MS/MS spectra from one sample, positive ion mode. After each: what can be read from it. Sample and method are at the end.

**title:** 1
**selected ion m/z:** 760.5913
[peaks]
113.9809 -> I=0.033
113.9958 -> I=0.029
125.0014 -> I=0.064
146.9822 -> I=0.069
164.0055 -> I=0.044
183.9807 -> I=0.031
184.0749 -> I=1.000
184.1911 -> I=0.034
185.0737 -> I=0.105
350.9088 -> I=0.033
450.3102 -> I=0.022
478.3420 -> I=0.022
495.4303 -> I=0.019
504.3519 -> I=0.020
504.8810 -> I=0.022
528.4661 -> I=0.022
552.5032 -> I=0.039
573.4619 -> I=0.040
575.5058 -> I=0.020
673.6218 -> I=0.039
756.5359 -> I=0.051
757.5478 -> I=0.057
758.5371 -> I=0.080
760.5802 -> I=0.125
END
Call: C42H83NO8P+; most likely C42H82NO8P as [M+H]+. No structure assigned. Class: Glycerophospholipids. (p = 0.91). Retention 2631 s.
Annotated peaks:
125.0014 C2H6O4P+
573.4619 C33H66O5P+
760.5802 C42H83NO8P+ precursor

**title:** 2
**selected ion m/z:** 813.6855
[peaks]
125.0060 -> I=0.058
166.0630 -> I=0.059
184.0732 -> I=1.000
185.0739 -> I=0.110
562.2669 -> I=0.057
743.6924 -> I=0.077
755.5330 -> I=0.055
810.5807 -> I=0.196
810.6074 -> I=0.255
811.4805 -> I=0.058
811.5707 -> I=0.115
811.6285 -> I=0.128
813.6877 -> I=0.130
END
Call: Probably SM 42:2;O2, C47H93N2O6P, as [M+H]+. (p = 0.81). Retention 2573 s.
Annotated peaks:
166.0630 C5H13NO3P+
184.0732 C5H15NO4P+
813.6877 C47H94N2O6P+ precursor

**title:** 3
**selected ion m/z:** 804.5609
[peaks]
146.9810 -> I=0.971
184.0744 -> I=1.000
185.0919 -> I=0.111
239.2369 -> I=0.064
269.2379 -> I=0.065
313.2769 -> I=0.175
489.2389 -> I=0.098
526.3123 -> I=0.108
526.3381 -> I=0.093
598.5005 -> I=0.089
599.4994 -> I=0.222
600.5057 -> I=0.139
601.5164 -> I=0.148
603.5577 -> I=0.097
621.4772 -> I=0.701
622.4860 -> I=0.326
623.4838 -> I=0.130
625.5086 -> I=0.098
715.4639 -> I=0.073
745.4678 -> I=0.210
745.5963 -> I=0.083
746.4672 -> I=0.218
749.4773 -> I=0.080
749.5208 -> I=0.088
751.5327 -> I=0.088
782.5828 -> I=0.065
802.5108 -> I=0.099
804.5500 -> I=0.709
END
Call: Best ion formula, uncertain: C46H79NO8P+. A better scan would help confirm this. (p = 0.71). Retention 2730 s.
Annotated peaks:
185.0919 C6H18O4P+
239.2369 C16H31O+
489.2389 C27H38O6P+
715.4639 C42H68O7P+ loss of C4H11NO
751.5327 C43H76O8P+ loss of C3H3N
804.5500 C46H79NO8P+ precursor

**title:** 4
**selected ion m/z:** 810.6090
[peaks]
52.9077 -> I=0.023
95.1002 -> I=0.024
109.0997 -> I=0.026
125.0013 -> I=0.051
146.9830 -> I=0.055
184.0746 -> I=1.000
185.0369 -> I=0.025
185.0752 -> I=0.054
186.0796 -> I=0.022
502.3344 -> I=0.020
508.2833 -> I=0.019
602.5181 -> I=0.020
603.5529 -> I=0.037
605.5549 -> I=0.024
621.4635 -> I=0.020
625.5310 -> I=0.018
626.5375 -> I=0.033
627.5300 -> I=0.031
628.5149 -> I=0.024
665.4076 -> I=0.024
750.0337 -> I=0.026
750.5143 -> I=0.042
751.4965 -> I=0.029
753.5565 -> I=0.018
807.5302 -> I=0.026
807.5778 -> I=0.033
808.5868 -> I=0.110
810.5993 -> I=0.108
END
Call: Best ion formula, uncertain: C46H85NO8P+. (p = 0.51). Retention 2668 s.
Annotated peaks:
125.0013 C2H6O4P+
146.9830 C4H4O4P+
810.5993 C46H85NO8P+ precursor

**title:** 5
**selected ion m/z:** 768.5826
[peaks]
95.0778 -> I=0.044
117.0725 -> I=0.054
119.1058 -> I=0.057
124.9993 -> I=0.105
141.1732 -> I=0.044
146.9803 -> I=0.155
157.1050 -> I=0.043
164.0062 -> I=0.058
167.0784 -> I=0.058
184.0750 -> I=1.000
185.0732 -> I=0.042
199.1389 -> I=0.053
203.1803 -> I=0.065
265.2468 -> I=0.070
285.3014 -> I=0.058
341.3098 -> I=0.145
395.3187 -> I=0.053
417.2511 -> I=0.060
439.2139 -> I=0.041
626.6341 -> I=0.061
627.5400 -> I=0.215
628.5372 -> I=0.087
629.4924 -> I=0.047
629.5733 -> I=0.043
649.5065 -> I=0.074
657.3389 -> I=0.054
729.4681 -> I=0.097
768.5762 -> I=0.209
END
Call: Best ion formula, uncertain: C44H83NO7P+. Class: Glycerophospholipids. (p = 0.65). Retention 2683 s.
Annotated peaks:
119.1058 C6H15O2+
124.9993 C2H6O4P+
203.1803 C15H23+
627.5400 C41H71O4+
629.4924 C36H70O6P+

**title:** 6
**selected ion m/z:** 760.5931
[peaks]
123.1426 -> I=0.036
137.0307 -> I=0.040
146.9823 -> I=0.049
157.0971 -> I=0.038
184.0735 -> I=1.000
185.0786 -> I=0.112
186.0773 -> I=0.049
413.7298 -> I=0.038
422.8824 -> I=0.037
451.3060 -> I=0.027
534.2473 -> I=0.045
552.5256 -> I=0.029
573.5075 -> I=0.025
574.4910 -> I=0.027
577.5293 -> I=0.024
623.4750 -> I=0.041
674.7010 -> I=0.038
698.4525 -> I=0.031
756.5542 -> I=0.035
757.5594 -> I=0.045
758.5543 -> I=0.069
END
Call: Best ion formula, uncertain: C42H83NO8P+. (p = 0.53). Retention 2602 s.
Annotated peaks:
184.0735 C5H15NO4P+

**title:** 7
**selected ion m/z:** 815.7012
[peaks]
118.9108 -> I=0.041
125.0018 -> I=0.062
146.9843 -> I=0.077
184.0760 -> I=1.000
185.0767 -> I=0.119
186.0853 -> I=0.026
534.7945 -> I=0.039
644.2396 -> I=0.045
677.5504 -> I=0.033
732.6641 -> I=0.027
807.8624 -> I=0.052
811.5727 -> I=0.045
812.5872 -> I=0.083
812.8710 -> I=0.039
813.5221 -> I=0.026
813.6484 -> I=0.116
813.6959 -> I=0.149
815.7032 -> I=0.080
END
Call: C47H96N2O6P+; most likely C47H95N2O6P as [M+H]+. No structure assigned. Class: Sphingolipids. (p = 0.87). Retention 2692 s.
Annotated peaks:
125.0018 C2H6O4P+
146.9843 C4H4O4P+
184.0760 C12H10NO+
815.7032 C47H96N2O6P+ precursor

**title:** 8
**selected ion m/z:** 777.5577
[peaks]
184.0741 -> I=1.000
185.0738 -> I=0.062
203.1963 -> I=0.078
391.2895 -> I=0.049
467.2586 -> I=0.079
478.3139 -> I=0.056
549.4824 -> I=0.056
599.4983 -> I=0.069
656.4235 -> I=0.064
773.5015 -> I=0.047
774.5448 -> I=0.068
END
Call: Tentatively the lipid SM 39:7;O3 (C44H77N2O7P, [M+H]+). (p = 0.68). Retention 2685 s.
Annotated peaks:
467.2586 C25H40O6P+

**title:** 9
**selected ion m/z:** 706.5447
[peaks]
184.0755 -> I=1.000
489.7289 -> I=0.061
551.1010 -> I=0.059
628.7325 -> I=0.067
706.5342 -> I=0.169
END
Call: Probably PC 30:0, C38H76NO8P, as [M+H]+. (p = 0.71). Retention 2374 s.

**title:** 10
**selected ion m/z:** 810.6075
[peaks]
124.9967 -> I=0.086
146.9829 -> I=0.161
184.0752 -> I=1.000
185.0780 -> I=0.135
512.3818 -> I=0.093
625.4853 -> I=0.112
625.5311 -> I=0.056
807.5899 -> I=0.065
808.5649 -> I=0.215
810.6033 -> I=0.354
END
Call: C46H85NO8P+; most likely C46H84NO8P as [M+H]+. No structure assigned. Class: Glycerophospholipids. (p = 0.92). Retention 2575 s.
Annotated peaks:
146.9829 C4H4O4P+
512.3818 C29H55NO4P+
625.4853 C33H70O8P+
810.6033 C46H85NO8P+ precursor

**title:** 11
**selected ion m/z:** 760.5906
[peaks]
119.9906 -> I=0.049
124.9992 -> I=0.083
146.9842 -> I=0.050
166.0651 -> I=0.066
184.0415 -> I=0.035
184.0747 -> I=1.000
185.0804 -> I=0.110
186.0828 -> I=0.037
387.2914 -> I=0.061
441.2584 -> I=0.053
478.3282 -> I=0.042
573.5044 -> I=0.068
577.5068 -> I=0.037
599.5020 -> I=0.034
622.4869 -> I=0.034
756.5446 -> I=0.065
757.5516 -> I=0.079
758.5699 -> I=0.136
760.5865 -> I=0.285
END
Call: C42H83NO8P+; most likely C42H82NO8P as [M+H]+. No structure assigned. (p = 0.92). Retention 2665 s.
Annotated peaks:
124.9992 C2H6O4P+
146.9842 C4H4O4P+
166.0651 C12H8N+
387.2914 C25H39O3+
441.2584 C20H42O8P+
478.3282 C24H49NO6P+
760.5865 C42H83NO8P+ precursor

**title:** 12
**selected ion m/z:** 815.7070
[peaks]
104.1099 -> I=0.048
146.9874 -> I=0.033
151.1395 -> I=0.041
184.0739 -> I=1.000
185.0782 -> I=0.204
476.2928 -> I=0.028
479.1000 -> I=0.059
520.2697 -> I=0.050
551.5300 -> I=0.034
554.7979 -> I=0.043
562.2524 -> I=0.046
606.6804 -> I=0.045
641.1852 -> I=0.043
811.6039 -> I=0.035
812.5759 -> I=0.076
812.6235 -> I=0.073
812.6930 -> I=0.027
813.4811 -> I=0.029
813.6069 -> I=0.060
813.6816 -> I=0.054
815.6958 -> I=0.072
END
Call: C47H96N2O6P+; most likely C47H95N2O6P as [M+H]+. No structure assigned. (p = 0.81). Retention 2666 s.

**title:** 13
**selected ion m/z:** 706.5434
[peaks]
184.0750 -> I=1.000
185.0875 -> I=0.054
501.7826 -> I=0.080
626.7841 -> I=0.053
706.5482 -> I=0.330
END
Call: C38H77NO8P+; most likely C38H76NO8P as [M+H]+. No structure assigned. (p = 0.82). Retention 2312 s.

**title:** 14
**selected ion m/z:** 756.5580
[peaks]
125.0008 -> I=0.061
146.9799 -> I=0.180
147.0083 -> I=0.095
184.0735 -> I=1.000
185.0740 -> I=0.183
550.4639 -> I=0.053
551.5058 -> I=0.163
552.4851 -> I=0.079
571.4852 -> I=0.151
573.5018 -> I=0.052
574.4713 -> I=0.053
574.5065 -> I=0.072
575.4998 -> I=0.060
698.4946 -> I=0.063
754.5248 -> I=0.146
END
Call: Tentatively the lipid PC 34:3 (C42H78NO8P, [M+H]+). A better scan would help confirm this. (p = 0.58). Retention 2680 s.
Annotated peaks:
125.0008 C2H6O4P+
184.0735 C5H15NO4P+
551.5058 C35H67O4+

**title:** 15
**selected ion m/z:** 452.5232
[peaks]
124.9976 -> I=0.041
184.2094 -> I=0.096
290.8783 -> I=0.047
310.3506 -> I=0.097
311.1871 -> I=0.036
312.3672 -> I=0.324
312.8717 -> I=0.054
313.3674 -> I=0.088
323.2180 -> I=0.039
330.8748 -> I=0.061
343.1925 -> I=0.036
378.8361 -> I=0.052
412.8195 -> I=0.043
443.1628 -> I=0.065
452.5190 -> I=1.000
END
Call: Best ion formula, uncertain: C31H66N+. Retention 2600 s.

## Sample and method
Source: Homo sapiens
Mass spectrometer: maXis
Study design: Metabolomics of human cystic fibrosis lung tissue samples analysed by mass spectrometry.
Sample: clinical group: cystic fibrosis; method: maXis instrument; material: lung tissue
Title: CysticFibrosis LungTissue
